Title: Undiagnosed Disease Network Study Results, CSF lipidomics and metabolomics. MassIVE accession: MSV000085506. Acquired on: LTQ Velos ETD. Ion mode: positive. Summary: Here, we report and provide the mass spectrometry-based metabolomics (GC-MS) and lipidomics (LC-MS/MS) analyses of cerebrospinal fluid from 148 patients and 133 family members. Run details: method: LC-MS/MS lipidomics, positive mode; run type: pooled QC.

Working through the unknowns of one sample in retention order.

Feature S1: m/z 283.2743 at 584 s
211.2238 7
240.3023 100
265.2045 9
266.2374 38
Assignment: Best ion formula, uncertain: C17H35N2O+. A better scan would help confirm this. Some main peaks are unassigned, so the spectrum may be mixed.

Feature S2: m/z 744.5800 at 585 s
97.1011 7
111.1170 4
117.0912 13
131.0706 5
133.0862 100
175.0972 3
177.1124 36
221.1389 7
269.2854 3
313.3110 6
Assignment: Tentatively CCCCCCCCCCCCCCCCOCCOCCOCCOCCOCCOCCOCCOCCOCCOCCOCCO or a related isomer (C38H78O12, [M+NH4]+). Class: Organooxygen compounds. Estimated probability 0.62.
Peak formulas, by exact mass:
- 97.1011: C7H13+
- 111.1170: C8H15+
- 117.0912: C6H13O2+
- 131.0706: C6H11O3+
- 133.0862: C6H13O3+
- 177.1124: C8H17O4+
- 221.1389: C10H21O5+
- 313.3110: C20H41O2+
Possible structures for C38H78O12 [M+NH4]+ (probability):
- CCCCCCCCCCCCCCCCOCCOCCOCCOCCOCCOCCOCCOCCOCCOCCOCCO 0.62
- none of these 0.38

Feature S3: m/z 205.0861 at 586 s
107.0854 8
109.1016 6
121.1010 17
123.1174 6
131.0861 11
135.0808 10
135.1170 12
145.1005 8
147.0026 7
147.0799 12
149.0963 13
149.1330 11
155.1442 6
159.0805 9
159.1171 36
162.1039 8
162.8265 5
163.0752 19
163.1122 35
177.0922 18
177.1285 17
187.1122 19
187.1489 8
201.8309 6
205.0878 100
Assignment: Best ion formula, uncertain: C12H13O3+. A better scan would help confirm this.

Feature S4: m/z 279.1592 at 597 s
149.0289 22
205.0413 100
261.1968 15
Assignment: Ion formula C16H23O4+; adduct and structure open. A better scan would help confirm this. Some main peaks are unassigned, so the spectrum may be mixed.

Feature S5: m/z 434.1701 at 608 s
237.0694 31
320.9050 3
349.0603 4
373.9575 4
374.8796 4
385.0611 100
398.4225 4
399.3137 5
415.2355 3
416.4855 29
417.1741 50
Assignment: Best ion formula, uncertain: C22H26F2N3O2S+. A better scan would help confirm this. Some main peaks are unassigned, so the spectrum may be mixed.

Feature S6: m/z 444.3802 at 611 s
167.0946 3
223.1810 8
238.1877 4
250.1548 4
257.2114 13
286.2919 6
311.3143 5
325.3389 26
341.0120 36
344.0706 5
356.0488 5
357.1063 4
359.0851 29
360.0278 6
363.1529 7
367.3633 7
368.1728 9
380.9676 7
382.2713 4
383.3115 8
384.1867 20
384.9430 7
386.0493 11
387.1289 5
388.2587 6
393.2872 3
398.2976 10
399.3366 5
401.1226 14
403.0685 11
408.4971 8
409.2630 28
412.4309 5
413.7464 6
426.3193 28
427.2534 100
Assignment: Likely siloxane background ion. A better scan would help confirm this. Estimated probability 0.93.

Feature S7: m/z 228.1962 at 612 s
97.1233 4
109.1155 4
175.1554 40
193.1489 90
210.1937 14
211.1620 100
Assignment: Best ion formula, uncertain: C13H26NO2+. A better scan would help confirm this. Some main peaks are unassigned, so the spectrum may be mixed.

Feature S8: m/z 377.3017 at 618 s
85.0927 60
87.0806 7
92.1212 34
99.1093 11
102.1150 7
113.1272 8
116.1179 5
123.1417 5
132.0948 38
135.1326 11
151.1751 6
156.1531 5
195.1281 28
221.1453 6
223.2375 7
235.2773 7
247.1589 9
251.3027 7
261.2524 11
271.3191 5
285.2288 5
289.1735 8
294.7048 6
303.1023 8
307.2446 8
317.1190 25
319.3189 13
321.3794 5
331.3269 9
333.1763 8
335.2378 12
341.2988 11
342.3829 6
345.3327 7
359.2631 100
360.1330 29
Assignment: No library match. No confident formula. Small ions: 116.1179 C5H14N3+, 87.0806 C5H11O+.

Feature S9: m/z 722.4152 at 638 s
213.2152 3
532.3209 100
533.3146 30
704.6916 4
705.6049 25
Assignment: Tentatively Antioxidant TH-1790, Cc1cc(C(C)(C)C)c(O)c(C)c1Cn1c(=O)n(Cc2c(C)cc(C(C)(C)C)c(O)c2C)c(=O)n(Cc2c(C)cc(C(C)(C)C)c(O)c2C)c1=O (C42H57N3O6, [M+Na]+). A better scan would help confirm this. Estimated probability 0.53.
Peak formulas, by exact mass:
- 533.3146: C34H42N2NaO2+
Possible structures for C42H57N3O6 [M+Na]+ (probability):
- Antioxidant TH-1790, Cc1cc(C(C)(C)C)c(O)c(C)c1Cn1c(=O)n(Cc2c(C)cc(C(C)(C)C)c(O)c2C)c(=O)n(Cc2c(C)cc(C(C)(C)C)c(O)c2C)c1=O 0.53
- CCc1cc(Cn2c(=O)n(Cc3cc(CC)c(O)c(C(C)(C)C)c3)c(=O)n(Cc3cc(CC)c(O)c(C(C)(C)C)c3)c2=O)cc(C(C)(C)C)c1O 0.03
- CC(C)c1cc(Cn2c(=O)n(Cc3cc(C(C)C)c(O)c(C(C)C)c3)c(=O)n(Cc3cc(C(C)C)c(O)c(C(C)C)c3)c2=O)cc(C(C)C)c1O 0.03
- none of these 0.41

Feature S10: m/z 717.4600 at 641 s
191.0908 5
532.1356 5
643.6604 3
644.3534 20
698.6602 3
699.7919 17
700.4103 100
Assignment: Best ion formula, uncertain: C42H61N4O6+. A better scan would help confirm this. Some main peaks are unassigned, so the spectrum may be mixed.

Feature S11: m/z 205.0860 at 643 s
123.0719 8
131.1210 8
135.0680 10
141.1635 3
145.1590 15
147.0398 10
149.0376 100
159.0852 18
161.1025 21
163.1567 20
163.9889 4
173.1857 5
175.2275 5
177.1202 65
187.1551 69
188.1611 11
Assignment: Best ion formula, uncertain: C12H13O3+. A better scan would help confirm this. Some main peaks are unassigned, so the spectrum may be mixed.

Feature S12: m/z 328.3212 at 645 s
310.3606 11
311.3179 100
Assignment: Best ion formula, uncertain: C20H42NO2+. Estimated probability 0.77.

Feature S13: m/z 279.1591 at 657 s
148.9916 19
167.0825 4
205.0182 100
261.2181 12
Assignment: Ion formula C16H23O4+; adduct and structure open. A better scan would help confirm this. Some main peaks are unassigned, so the spectrum may be mixed.

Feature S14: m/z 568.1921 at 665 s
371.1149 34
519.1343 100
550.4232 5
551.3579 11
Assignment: Likely siloxane background ion. A better scan would help confirm this. Estimated probability 0.93.

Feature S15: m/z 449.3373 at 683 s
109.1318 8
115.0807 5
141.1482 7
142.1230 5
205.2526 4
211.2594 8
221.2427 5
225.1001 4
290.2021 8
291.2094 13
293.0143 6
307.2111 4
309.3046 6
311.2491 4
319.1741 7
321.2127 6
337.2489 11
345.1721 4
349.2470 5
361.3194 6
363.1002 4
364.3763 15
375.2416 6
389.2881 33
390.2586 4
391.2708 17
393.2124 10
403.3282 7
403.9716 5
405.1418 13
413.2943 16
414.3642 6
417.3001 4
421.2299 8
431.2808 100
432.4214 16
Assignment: Best ion formula, uncertain: C26H45N2O4+. A better scan would help confirm this.

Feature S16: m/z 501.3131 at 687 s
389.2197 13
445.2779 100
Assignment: Best ion formula, uncertain: C30H46O4P+. A better scan would help confirm this. Some main peaks are unassigned, so the spectrum may be mixed.
